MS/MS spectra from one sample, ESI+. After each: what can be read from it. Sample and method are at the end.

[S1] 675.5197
strong (>30%): 675.518 [C39H72NaO7+ precursor]
medium (5-30%): 293.209 321.239 355.284 [C21H39O4+] 447.309 [C25H44NaO5+] 587.463
weak (<5%): 322.243 356.285 419.277 [C23H40NaO5+] 673.504
ID: Ion formula probably C39H72NaO7+. Elutes at 691 s.

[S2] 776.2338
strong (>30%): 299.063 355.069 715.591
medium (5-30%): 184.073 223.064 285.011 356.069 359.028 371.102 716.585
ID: Likely siloxane background ion. (p = 0.95). Elutes at 628 s.

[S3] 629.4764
strong (>30%): 559.520 563.468 [C35H63O5+ (C2H3NaO lost)]
medium (5-30%): 90.977 560.519 564.471 629.479 [C37H66NaO6+ precursor]
ID: Ion formula probably C37H66NaO6+. Elutes at 715 s.

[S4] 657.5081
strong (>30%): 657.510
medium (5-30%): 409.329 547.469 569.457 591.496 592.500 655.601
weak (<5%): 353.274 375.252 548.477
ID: Ranked ion formulas (unconfirmed): C41H69O6+ (score 0.32, explains 82%). Elutes at 747 s.

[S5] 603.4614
strong (>30%): 603.460 [C35H64NaO6+ precursor]
medium (5-30%): 155.142 [C10H19O+] 299.222 [C17H31O4+] 321.205 [C19H29O4+] 409.331 [C25H45O4+] 431.314 [C25H44NaO4+] 493.426 [C31H57O4+] 515.405
weak (<5%): 300.223 494.429
ID: Ion formula probably C35H64NaO6+. Elutes at 706 s.

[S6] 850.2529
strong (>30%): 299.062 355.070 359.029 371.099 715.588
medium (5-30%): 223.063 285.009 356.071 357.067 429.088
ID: Likely siloxane background ion. (p = 0.95). Elutes at 654 s.

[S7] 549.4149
strong (>30%): 549.414 [C31H58NaO6+ precursor]
medium (5-30%): 155.142 [C10H19O+] 271.190 [C15H27O4+] 299.221 [C17H31O4+] 321.204 [C17H30NaO4+] 439.378 [C27H51O4+] 461.362 [C29H49O4+ (C2H9NaO2 lost)]
weak (<5%): 293.173 [C17H25O4+] 383.318 440.379
ID: Ion formula probably C31H58NaO6+. Elutes at 673 s.

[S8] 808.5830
strong (>30%): 146.981 [C2H5NaO4P+] 603.533 625.517 749.511 750.512 [C41H76NaO8P+•] 808.584 [C44H84NNaO8P+ precursor]
medium (5-30%): 207.997 [C3H8NNaO6P+] 604.538 626.519 [C35H74NNaO4P+] 751.517
ID: Likely formula C44H84NO8P ([M+Na]+, ion C44H84NNaO8P+). (p = 0.70). Elutes at 787 s.

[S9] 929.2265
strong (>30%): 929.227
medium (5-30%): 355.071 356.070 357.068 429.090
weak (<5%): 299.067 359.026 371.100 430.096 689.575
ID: Likely siloxane background ion. (p = 0.95). Elutes at 682 s.

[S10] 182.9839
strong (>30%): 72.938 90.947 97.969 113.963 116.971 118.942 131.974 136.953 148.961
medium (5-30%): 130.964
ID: Likely inorganic or metal-containing ion. (p = 0.80). Elutes at 799 s.

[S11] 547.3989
strong (>30%): 547.398 [C31H56NaO6+ precursor]
medium (5-30%): 243.159 [C13H23O4+] 265.142 [C15H21O4+] 409.329 437.366 438.366 459.346 [C29H47O4+ (C2H9NaO2 lost)]
weak (<5%): 99.080 [C6H11O+] 265.255 410.331
ID: Composition C31H56NaO6+; not identified further. Likely class: Glycerolipids. (p = 0.99). Elutes at 650 s.

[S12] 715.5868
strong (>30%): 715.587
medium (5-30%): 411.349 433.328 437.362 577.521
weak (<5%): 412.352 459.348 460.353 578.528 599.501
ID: Unassigned. Elutes at 634 s.

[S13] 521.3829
strong (>30%): 521.383 [C29H54NaO6+ precursor]
medium (5-30%): 127.112 243.156 [C11H24NaO4+] 265.139 [C13H22NaO4+] 271.191 293.171 [C15H26NaO4+] 355.283 [C21H39O4+] 383.313 411.347 [C25H47O4+] 433.330 [C27H45O4+ (C2H9NaO2 lost)]
ID: Ion formula probably C29H54NaO6+. Elutes at 647 s.

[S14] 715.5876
strong (>30%): 715.586 [C43H80NaO6+ precursor]
medium (5-30%): 409.335 411.346 [C25H47O4+] 431.308 433.327 577.439 [C33H62NaO6+] 605.547 627.535 [C41H71O4+ (C2H9NaO2 lost)]
weak (<5%): 434.333 578.449
ID: Composition C43H80NaO6+; not identified further. Likely class: Glycerolipids. (p = 0.99). Elutes at 697 s.

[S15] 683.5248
strong (>30%): 683.523 [C41H72NaO6+ precursor]
medium (5-30%): 383.317 405.298 573.486 617.506 [C37H70NaO5+ (C4H2O lost)] 618.523 619.494 [C38H67O6+ (C3H5Na lost)]
weak (<5%): 574.504 [C39H67NaO+•] 595.472 [C39H63O4+ (C2H9NaO2 lost)] 620.493
ID: Ion formula probably C41H72NaO6+. Elutes at 757 s.

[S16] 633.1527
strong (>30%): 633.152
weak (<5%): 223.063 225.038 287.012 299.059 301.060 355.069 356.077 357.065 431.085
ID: Likely siloxane background ion. (p = 0.95). Elutes at 569 s.

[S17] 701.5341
strong (>30%): 701.533 [C41H74NaO7+ precursor]
medium (5-30%): 293.210 [C18H29O3+] 419.279 [C25H39O5+] 613.481
weak (<5%): 294.211 319.225 321.238 [C18H34NaO3+] 409.335 614.488 699.518
ID: Ion formula probably C41H74NaO7+. Elutes at 696 s.

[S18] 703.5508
strong (>30%): 703.550 [C41H76NaO7+ precursor]
medium (5-30%): 321.240 447.309 [C25H44NaO5+] 615.499 [C39H67O5+ (C2H9NaO2 lost)]
weak (<5%): 293.206 [C16H30NaO3+] 322.243 383.314 [C23H43O4+] 411.349 616.498 701.540
ID: Ion formula probably C41H76NaO7+. Elutes at 726 s.

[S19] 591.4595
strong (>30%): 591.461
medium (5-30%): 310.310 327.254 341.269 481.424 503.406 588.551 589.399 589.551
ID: Ion formula probably C34H64NaO6+. A better scan would help confirm this. Elutes at 723 s.

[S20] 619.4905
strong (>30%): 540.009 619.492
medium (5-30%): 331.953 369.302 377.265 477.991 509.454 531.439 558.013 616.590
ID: Composition C36H68NaO6+; not identified further. Elutes at 767 s.

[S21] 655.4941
strong (>30%): 589.481 655.492 [C39H68NaO6+ precursor]
medium (5-30%): 355.284 [C21H39O4+] 377.264 [C21H38NaO4+] 427.284 545.455 590.489 591.451
weak (<5%): 567.433 [C35H60NaO4+ (C4H8O2 lost)] 568.445
ID: Likely formula C39H68O6 ([M+Na]+, ion C39H68NaO6+). Likely class: Glycerolipids. (p = 0.82). Elutes at 717 s.

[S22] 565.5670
strong (>30%): 282.278 [C18H36NO+] 310.311 [C20H40NO+]
medium (5-30%): 281.295 [C18H37N2+] 283.282 299.306 [C18H39N2O+] 300.311 309.328 311.315 327.335 [C20H43N2O+] 565.571 [C36H73N2O2+ precursor]
ID: Tentatively N-[2-(hexadecanoylamino)ethyl]octadecanamide, CCCCCCCCCCCCCCCCCC(=O)NCCNC(=O)CCCCCCCCCCCCCCC or a related isomer (C36H72N2O2, [M+H]+). Likely class: Fatty Acyls. (p = 0.56). Elutes at 785 s.
Structure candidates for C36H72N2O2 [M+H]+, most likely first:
  N-[2-(hexadecanoylamino)ethyl]octadecanamide, CCCCCCCCCCCCCCCCCC(=O)NCCNC(=O)CCCCCCCCCCCCCCC 0.56
  something else 0.44

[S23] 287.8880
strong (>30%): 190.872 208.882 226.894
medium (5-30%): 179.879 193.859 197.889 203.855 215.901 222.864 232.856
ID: Likely inorganic or metal-containing ion. (p = 0.80). Elutes at 797 s.

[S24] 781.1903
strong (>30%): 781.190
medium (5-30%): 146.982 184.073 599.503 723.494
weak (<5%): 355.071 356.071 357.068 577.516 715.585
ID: Likely siloxane background ion. A better scan would help confirm this. (p = 0.93). Elutes at 628 s.

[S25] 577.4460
strong (>30%): 577.445 [C33H62NaO6+ precursor]
medium (5-30%): 299.222 [C17H31O4+] 321.203 [C17H30NaO4+] 383.315 [C23H43O4+] 467.409 [C29H55O4+] 468.412 489.392
weak (<5%): 271.190 [C15H27O4+] 327.257 405.300
ID: Ion formula probably C33H62NaO6+. Elutes at 705 s.

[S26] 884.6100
strong (>30%): 305.980 [C7H7NaO12+•] 715.584 884.609 [C46H87NNaO13+ precursor]
medium (5-30%): 195.089 [C10H13NO3+•] 283.023 689.569 716.592 717.598 882.499
weak (<5%): 690.583 [C39H80NO8+]
ID: Probably Hex2Cer 34:1;O2, C46H87NO13, as [M+Na]+. A better scan would help confirm this. (p = 0.72). Elutes at 603 s.

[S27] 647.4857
strong (>30%): 647.487
medium (5-30%): 293.206 [C16H30NaO3+] 321.240 355.284 [C21H39O4+] 559.429 [C33H60NaO5+ (C4H8O2 lost)]
weak (<5%): 327.257 645.484
ID: Ion formula probably C37H68NaO7+. (p = 0.76). Elutes at 664 s.

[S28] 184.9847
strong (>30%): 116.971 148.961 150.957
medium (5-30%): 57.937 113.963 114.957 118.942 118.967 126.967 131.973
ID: Likely inorganic or metal-containing ion. (p = 0.80). Elutes at 795 s.

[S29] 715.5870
strong (>30%): 715.587 [C43H80NaO6+ precursor]
medium (5-30%): 409.333 411.345 605.551 [C39H73O4+]
weak (<5%): 431.323 433.327 437.361 599.505 606.547 627.529
ID: Likely formula C43H80O6 ([M+Na]+, ion C43H80NaO6+). Likely class: Glycerolipids. A better scan would help confirm this. (p = 0.92). Elutes at 665 s.

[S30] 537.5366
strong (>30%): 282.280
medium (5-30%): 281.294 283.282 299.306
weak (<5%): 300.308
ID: Ion formula probably C34H69N2O2+. A better scan would help confirm this. Elutes at 716 s.

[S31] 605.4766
strong (>30%): 605.476 [C35H66NaO6+ precursor]
medium (5-30%): 327.253 [C19H35O4+] 355.286 383.317 495.441 [C31H59O4+] 496.443 517.423
weak (<5%): 155.143 [C10H19O+] 299.219 349.233 [C19H34NaO4+]
ID: Ion formula probably C35H66NaO6+. Elutes at 744 s.

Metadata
Source given for the study: food metagenome
Instrument: maXis
Extract: ethanol
Material: food and beverage
Method: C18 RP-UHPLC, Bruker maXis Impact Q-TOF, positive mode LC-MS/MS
Data set: Global Foodomics dataset 3500
